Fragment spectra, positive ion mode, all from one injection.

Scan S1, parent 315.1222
105.0331 = 0.43 C7H5O+ benzoyl, 149.0597 = 1.00 C9H9O2+, 150.0620 = 0.12
Identity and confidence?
Likely Diethylene glycol dibenzoate, O=C(OCCOCCOC(=O)c1ccccc1)c1ccccc1 (C18H18O5, [M+H]+). Retention 76 s.
Ranked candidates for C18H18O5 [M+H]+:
- Diethylene glycol dibenzoate, O=C(OCCOCCOC(=O)c1ccccc1)c1ccccc1 (0.84)
- other (0.16)

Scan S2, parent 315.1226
105.0340 = 0.49 C7H5O+ benzoyl, 149.0594 = 1.00 C9H9O2+, 150.0633 = 0.12
Identity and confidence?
Likely Diethylene glycol dibenzoate, O=C(OCCOCCOC(=O)c1ccccc1)c1ccccc1 (C18H18O5, [M+H]+). Retention 139 s.
Ranked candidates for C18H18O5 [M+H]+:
- Diethylene glycol dibenzoate, O=C(OCCOCCOC(=O)c1ccccc1)c1ccccc1 (0.84)
- other (0.16)

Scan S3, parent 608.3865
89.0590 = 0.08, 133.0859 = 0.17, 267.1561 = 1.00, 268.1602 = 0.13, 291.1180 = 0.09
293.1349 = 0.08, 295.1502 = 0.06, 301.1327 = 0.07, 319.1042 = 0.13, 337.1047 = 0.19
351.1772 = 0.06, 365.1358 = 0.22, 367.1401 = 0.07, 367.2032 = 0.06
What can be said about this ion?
Tentative composition C26H58NO14+. Some main peaks are unassigned, so the spectrum may be mixed. Retention 206 s.

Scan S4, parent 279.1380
98.9756 = 0.59, 181.0636 = 0.25 C13H9O+ (C6H10O lost), 186.0618 = 0.34, 191.0853 = 0.27 C15H11+ (C4H8O2 lost), 195.0696 = 0.54
199.0736 = 0.42, 211.0745 = 0.55 C14H11O2+ (C5H8 lost), 219.0829 = 0.32, 223.0764 = 1.00 C15H11O2+ (C4H8 lost), 233.0965 = 0.33 C17H13O+ (C2H6O lost)
237.0892 = 0.39, 238.0972 = 0.22 C16H14O2+•, 261.1258 = 0.26 C19H17O+ (H2O lost), 279.1390 = 0.65 C19H19O2+ precursor
Which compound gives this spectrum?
Likely formula C19H18O2 ([M+H]+, ion C19H19O2+). Retention 226 s.

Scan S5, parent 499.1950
149.0589 = 0.03 C9H9O2+, 151.0387 = 0.25 C8H7O3+, 152.0425 = 0.03, 153.0557 = 0.03, 185.0826 = 0.06
215.0197 = 0.03 C8H7O7+, 229.0752 = 0.02, 231.0613 = 0.03 C11H12NaO4+, 233.0805 = 0.06 C13H13O4+, 247.0857 = 0.05
289.1424 = 0.02, 295.0815 = 0.03 C14H15O7+, 499.1944 = 1.00 C25H32NaO9+ precursor
What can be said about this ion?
Likely formula C25H32O9 ([M+Na]+, ion C25H32NaO9+). This ion alone may not settle the call. Retention 228 s.

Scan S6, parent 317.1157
98.9768 = 0.16, 105.0339 = 0.45 C7H5O+, 107.0496 = 0.27 C7H7O+, 149.0596 = 1.00 C9H9O2+, 150.0631 = 0.07
158.9985 = 0.05, 201.0070 = 0.06, 219.0180 = 0.05, 267.0909 = 0.05, 315.1786 = 0.06
What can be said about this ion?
Likely formula C15H21ClO5 ([M+H]+, ion C15H22ClO5+). Retention 245 s.
Ranked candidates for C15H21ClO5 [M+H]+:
- 2-[2-[2-(2-chloroethoxy)ethoxy]ethoxy]ethyl benzoate, O=C(OCCOCCOCCOCCCl)c1ccccc1 (in silico) (0.13)
- other (0.87)

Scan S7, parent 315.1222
105.0338 = 0.53 C7H5O+ benzoyl, 106.0366 = 0.08, 149.0595 = 1.00 C9H9O2+, 150.0630 = 0.10
Identity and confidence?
Likely Diethylene glycol dibenzoate, O=C(OCCOCCOC(=O)c1ccccc1)c1ccccc1 (C18H18O5, [M+H]+). Retention 257 s.
Ranked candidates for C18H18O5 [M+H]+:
- Diethylene glycol dibenzoate, O=C(OCCOCCOC(=O)c1ccccc1)c1ccccc1 (0.83)
- other (0.17)

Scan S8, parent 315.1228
105.0335 = 0.51 C7H5O+ benzoyl, 106.0380 = 0.05, 123.0788 = 0.05, 149.0603 = 1.00 C9H9O2+, 150.0635 = 0.10
175.0286 = 0.07, 181.0863 = 0.04 C10H13O3+
Which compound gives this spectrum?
Likely Diethylene glycol dibenzoate, O=C(OCCOCCOC(=O)c1ccccc1)c1ccccc1 (C18H18O5, [M+H]+). Retention 308 s.
Ranked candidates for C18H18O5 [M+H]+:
- Diethylene glycol dibenzoate, O=C(OCCOCCOC(=O)c1ccccc1)c1ccccc1 (0.83)
- other (0.17)

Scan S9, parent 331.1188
105.0346 = 0.32, 121.0296 = 0.31, 137.0984 = 0.05, 149.0599 = 1.00 C9H9O2+, 150.0618 = 0.14
165.0556 = 0.42 C9H9O3+
Identity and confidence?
Likely formula C18H18O6 ([M+H]+, ion C18H19O6+). A better scan would help confirm this. Retention 310 s.
Ranked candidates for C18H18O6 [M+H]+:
- O=C(OCCOCCOC(=O)c1ccc(O)cc1)c1ccccc1 (in silico) (0.11)
- other (0.89)

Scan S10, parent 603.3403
97.1016 = 0.14 C7H13+, 123.0415 = 0.16, 125.0969 = 0.30 C8H13O+, 137.0582 = 0.15, 153.0915 = 0.12 C9H13O2+
171.1040 = 0.26, 189.1117 = 0.29 C9H17O4+, 227.1283 = 1.00 C12H19O4+, 379.2095 = 0.13 C21H31O6+, 397.2247 = 0.54 C21H33O7+
398.2307 = 0.13, 415.2343 = 0.49 C21H35O8+, 416.2379 = 0.13, 567.3163 = 0.11 C30H47O10+ (2 H2O lost)
Annotation?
Tentative composition C30H51O12+. Retention 350 s.

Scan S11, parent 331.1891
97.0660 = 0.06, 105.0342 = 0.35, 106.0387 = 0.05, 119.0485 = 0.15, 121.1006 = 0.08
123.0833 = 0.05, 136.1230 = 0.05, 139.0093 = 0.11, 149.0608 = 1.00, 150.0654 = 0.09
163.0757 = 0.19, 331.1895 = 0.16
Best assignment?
Tentative composition C18H28NaO4+. Retention 382 s.

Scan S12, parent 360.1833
105.0343 = 1.00 C7H5O+, 106.0378 = 0.07, 160.9919 = 0.06, 163.0762 = 0.84 C10H11O2+, 164.0797 = 0.08
179.0027 = 0.07, 197.0137 = 0.08, 215.0239 = 0.10
Annotation?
Tentatively Di(propylene glycol) dibenzoate, CC(COCC(C)OC(=O)c1ccccc1)OC(=O)c1ccccc1 (C20H22O5, [M+NH4]+). Retention 405 s.
Ranked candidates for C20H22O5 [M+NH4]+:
- Di(propylene glycol) dibenzoate, CC(COCC(C)OC(=O)c1ccccc1)OC(=O)c1ccccc1 (0.62)
- 2-(2-benzoyloxypropoxy)propyl benzoate, CC(COC(=O)c1ccccc1)OCC(C)OC(=O)c1ccccc1 (0.14)
- 2-(1-benzoyloxypropan-2-yloxy)propyl benzoate, CC(COC(=O)c1ccccc1)OC(C)COC(=O)c1ccccc1 (0.06)
- 3-(3-benzoyloxypropoxy)propyl benzoate, O=C(OCCCOCCCOC(=O)c1ccccc1)c1ccccc1 (0.04)
- other (0.14)

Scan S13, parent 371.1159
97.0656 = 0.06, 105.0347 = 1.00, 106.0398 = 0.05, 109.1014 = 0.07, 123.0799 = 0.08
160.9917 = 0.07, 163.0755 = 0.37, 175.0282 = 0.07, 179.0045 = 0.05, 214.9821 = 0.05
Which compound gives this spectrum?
Small ions: 109.1014 C8H13+, 97.0656 C6H9O+. Retention 408 s.

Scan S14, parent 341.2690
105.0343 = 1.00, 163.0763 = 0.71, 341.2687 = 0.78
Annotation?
Tentative formulas, best first: C20H37O4+, score 0.81. If right, neutral C20H36O4, [M+H]+. If C20H37O4+: peaks explained: 163.0763 C10H11O2+, 105.0343 C7H5O+. Retention 416 s.

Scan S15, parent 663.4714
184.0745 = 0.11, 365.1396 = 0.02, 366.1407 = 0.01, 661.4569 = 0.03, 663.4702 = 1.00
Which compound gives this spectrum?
Tentatively the lipid PC 26:2 (C34H64NO8P, [M+NH4]+). Retention 426 s.

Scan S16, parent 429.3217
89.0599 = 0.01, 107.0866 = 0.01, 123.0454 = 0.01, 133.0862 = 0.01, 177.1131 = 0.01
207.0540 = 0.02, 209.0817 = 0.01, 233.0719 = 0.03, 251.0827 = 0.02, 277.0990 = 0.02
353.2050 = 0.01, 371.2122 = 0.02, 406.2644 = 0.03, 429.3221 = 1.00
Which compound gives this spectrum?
Small ions: 107.0866 C8H11+, 89.0599 C4H9O2+. Possible markers: 89.0599 (polyethylene glycol unit). Retention 427 s.

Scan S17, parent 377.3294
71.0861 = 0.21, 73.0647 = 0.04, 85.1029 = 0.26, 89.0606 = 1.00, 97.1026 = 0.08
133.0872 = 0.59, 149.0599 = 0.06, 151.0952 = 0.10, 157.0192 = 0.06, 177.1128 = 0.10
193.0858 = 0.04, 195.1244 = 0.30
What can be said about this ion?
Small ions: 89.0606 C4H9O2+, 71.0861 C5H11+. Possible markers: 89.0606 (polyethylene glycol unit). Retention 438 s.

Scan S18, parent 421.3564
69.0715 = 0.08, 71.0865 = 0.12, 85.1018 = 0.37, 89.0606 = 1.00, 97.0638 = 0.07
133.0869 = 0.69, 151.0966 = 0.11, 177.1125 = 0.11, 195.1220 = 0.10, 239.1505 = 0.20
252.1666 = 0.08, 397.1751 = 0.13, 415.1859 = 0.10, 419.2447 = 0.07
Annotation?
Small ions: 133.0869 C6H13O3+, 89.0606 C4H9O2+, 85.1018 C6H13+, 71.0865 C5H11+. Possible markers: 133.0869 (polyethylene glycol unit), 89.0606 (polyethylene glycol unit). Retention 439 s.

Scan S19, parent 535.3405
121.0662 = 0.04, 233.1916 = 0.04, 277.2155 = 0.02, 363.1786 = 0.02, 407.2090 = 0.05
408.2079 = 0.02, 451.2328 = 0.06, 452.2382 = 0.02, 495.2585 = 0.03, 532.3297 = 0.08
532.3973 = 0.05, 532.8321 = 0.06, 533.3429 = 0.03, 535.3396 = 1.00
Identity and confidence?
Not annotated. Retention 458 s.

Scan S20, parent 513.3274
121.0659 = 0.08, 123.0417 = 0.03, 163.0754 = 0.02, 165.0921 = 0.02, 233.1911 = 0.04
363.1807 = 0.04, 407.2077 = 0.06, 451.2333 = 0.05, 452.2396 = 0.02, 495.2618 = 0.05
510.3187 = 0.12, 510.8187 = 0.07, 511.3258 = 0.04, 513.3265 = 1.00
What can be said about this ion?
Unknown. Retention 459 s.

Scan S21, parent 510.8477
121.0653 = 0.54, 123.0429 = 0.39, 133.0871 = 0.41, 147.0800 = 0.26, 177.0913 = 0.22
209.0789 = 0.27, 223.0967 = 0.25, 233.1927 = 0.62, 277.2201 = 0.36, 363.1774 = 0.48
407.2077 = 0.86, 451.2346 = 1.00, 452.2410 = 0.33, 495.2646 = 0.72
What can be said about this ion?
Small ions: 121.0653 C8H9O+. Retention 460 s.

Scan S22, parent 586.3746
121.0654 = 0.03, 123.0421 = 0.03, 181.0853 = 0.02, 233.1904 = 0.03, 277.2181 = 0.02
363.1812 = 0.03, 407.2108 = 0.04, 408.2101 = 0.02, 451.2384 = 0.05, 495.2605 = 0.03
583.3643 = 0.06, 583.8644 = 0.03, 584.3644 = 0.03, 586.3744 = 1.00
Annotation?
Tentative composition C34H52NO7+. This spectrum alone may not be enough to confirm it. Retention 467 s.

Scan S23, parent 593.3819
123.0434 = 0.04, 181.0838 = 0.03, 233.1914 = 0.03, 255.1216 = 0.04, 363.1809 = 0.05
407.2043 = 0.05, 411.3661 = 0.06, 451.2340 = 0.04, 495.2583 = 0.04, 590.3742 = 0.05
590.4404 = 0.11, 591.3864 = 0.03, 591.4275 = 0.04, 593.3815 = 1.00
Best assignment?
No confident match or formula. Retention 480 s.

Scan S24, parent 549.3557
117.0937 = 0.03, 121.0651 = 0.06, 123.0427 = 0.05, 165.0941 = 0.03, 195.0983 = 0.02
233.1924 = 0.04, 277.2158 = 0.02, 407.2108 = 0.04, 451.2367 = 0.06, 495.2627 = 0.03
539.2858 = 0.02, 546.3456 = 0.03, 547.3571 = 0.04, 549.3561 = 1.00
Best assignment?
Small ions: 121.0651 C8H9O+. Retention 484 s.

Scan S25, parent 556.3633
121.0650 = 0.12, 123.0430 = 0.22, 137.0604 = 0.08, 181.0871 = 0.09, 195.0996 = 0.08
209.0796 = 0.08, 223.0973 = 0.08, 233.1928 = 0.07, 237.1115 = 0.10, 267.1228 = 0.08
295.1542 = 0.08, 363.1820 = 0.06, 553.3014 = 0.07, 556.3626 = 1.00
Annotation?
No confident match or formula. Retention 499 s.

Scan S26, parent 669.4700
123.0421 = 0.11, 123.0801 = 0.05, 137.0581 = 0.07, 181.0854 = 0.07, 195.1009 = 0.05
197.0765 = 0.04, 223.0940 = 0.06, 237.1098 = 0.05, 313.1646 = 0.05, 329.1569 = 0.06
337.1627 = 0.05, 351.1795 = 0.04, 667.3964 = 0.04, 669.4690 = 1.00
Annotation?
Tentative formulas, best first: C39H66NaO7+, score 0.13. Retention 597 s.

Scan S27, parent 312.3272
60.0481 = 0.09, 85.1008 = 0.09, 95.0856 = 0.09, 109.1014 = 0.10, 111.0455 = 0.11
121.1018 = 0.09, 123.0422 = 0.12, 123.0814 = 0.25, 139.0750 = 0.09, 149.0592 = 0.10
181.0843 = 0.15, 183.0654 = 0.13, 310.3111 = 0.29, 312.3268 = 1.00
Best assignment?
Likely formula C20H41NO ([M+H]+, ion C20H42NO+). Retention 630 s.

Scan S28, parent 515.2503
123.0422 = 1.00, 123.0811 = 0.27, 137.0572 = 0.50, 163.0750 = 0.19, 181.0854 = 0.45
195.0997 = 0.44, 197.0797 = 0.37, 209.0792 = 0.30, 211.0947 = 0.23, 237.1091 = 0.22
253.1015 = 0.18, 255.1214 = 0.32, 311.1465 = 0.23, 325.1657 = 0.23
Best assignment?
Small ions: 123.0811 C8H11O+. Retention 653 s.

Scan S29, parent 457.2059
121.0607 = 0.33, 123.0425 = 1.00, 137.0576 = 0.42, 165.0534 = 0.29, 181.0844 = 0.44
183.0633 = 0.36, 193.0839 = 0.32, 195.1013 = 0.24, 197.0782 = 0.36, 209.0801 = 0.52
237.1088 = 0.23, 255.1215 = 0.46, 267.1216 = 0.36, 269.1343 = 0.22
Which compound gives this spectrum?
Unknown. Retention 680 s.

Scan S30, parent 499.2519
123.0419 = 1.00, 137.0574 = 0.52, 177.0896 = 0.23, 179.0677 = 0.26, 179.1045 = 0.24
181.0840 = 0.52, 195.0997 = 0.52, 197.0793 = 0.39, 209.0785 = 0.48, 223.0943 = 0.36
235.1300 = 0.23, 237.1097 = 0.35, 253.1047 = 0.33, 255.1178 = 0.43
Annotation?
Tentative formulas, best first: C23H40NaO10+, score 0.18. Retention 713 s.

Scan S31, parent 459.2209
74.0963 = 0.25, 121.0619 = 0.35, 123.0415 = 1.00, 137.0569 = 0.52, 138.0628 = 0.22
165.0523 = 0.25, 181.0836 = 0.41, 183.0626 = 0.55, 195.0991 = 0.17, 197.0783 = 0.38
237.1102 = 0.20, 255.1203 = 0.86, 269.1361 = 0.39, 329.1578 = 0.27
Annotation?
Small ions: 74.0963 C4H12N+. Retention 717 s.

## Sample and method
Organism or sample type: Homo sapiens
Mass spectrometer: maXis
Method: C18 RP-UHPLC, positive mode, Bruker maXis
Material: milk feed
Clinical group: preterm infant
Data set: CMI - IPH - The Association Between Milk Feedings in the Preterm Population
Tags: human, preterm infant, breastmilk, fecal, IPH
